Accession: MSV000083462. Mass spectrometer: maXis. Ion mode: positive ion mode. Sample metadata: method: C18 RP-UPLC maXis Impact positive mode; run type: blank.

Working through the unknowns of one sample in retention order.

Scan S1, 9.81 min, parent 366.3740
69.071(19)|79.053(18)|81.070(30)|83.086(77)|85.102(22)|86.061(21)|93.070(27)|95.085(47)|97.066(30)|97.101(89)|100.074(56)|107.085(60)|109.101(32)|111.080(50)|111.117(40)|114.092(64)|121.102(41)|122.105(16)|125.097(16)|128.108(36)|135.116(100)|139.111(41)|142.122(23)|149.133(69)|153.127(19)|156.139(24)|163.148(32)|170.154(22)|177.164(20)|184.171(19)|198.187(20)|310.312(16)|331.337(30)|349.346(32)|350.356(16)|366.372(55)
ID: Tentatively the lipid FA 24:1 amide (C24H47NO, [M+H]+). (p = 0.53)

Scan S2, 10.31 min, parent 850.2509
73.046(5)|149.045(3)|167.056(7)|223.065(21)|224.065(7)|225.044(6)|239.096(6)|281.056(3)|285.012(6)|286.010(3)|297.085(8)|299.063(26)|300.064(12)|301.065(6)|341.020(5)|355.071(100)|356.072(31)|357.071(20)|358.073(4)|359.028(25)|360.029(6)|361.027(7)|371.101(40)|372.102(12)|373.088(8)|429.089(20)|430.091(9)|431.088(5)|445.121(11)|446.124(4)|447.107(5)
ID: Reads as siloxane background ion. (p = 0.95)

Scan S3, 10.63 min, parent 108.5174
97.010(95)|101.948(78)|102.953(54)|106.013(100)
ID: Reads as inorganic or metal-containing ion. This scan alone may not settle the call. (p = 0.75)

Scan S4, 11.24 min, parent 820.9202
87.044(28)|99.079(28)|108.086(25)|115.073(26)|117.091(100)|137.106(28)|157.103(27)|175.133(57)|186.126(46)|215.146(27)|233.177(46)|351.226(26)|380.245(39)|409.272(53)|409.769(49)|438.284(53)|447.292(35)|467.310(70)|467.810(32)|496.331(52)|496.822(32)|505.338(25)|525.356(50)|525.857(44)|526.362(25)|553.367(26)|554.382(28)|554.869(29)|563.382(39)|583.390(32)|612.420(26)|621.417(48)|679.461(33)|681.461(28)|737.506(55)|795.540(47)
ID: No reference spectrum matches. Formula: undetermined. Small ions: 87.044 C4H7O2+.
